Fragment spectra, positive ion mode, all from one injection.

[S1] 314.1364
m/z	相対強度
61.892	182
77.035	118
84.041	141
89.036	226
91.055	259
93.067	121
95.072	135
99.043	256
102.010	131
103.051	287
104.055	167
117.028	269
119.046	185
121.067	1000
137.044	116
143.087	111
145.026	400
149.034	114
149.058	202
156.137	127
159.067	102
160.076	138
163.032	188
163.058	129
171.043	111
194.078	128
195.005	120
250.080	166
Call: Composition C18H20NO4+; not identified further. Much of the strong signal is not assigned to this ion. RT 1.5 min.

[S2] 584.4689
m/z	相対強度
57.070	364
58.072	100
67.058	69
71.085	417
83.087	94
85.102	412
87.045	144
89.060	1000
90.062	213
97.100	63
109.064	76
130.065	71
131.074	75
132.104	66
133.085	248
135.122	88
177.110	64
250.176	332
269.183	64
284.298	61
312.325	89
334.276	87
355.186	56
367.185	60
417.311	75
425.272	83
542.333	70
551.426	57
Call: Likely formula C30H62O9 ([M+NH4]+, ion C30H66NO9+). Confidence 0.74. RT 2.8 min.
Assigned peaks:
- 312.325 = C20H42NO+
- 177.110 = C8H17O4+
- 133.085 = C6H13O3+
- 109.064 = C7H9O+
- 97.100 = C7H13+
- 89.060 = C4H9O2+
- 87.045 = C4H7O2+
- 85.102 = C6H13+
- 71.085 = C5H11+
- 57.070 = C4H9+
Chance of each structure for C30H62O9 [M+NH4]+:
- CCCCCCCCCCCCCCOCCOCCOCCOCCOCCOCCOCCOCCO, p=0.43
- CCCCCCCCOCCOCCOCCOCCOCCOCCOCCOCCOCCCCCC, p=0.06
- CCCCCCCCCCOCCOCCOCCOCCOCCOCCOCCOCCOCCCC, p=0.04
- CCCCCCCOCCOCCOCCOCCOCCOCCOCCOCCOCCCCCCC, p=0.04
- other, p=0.43

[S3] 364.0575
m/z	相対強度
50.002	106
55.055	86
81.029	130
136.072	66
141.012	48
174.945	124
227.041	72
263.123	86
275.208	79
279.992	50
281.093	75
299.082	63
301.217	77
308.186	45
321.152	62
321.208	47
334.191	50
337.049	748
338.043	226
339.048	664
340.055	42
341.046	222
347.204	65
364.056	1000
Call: Precursor loses HCN to 337.049. Fragments with one fitting formula: 55.055 C4H7+. Ranked ion formulas (unconfirmed): C15H14N3O6S+ (score 0.28, explains 58%). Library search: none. RT 1.8 min.

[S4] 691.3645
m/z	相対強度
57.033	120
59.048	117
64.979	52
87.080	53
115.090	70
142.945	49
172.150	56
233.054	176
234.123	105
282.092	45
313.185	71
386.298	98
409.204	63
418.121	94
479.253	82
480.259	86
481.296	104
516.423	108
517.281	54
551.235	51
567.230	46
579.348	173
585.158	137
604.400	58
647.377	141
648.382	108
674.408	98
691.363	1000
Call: Precursor loses CO2 to 647.377. Fragments with one fitting formula: 59.048 C3H7O+, 57.033 C3H5O+. No confident formula. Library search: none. RT 2.8 min.

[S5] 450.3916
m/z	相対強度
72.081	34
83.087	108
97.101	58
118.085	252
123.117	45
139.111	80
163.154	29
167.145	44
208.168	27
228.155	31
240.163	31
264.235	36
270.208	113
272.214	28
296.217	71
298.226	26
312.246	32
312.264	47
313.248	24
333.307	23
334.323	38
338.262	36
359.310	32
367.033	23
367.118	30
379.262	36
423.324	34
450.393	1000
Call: Tentative composition C28H52NO3+. Another ion of the same compound would help confirm this. Confidence 0.63. RT 2.7 min.
Assigned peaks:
- 450.393 = precursor
- 208.168 = C13H22NO+
- 139.111 = C9H15O+
- 123.117 = C9H15+
- 118.085 = C5H12NO2+
- 97.101 = C7H13+
- 83.087 = C6H11+
- 72.081 = C4H10N+

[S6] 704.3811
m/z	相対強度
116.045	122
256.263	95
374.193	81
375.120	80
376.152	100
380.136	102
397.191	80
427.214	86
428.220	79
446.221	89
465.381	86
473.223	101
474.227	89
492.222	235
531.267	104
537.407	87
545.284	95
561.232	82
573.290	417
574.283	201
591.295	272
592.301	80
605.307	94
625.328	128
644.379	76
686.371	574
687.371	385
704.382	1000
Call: Precursor loses H2O to 686.371. Ranked ion formulas (unconfirmed): C38H58NO9S+ (score 0.49, explains 100%). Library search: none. RT 1.9 min.

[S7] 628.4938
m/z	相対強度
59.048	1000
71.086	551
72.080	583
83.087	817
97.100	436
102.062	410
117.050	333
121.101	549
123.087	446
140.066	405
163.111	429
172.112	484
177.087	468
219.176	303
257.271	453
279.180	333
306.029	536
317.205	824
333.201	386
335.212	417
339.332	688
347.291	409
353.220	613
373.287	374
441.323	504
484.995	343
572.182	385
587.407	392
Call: Fragments with one fitting formula: 172.112 C12H14N+, 97.100 C7H13+, 72.080 C4H10N+, 71.086 C5H11+, 59.048 C3H7O+. No confident formula. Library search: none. RT 2.8 min.

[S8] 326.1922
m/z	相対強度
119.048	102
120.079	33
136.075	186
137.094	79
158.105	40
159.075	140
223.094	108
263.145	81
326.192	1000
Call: Ranked ion formulas (unconfirmed): C12H28N3O7+ (score 0.10, explains 100%). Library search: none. RT 1.7 min.

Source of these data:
Source: Antarctic bacteria
Acquired on: Agilent QTOF
Medium: ISP4
Treatment: untreated control
Study: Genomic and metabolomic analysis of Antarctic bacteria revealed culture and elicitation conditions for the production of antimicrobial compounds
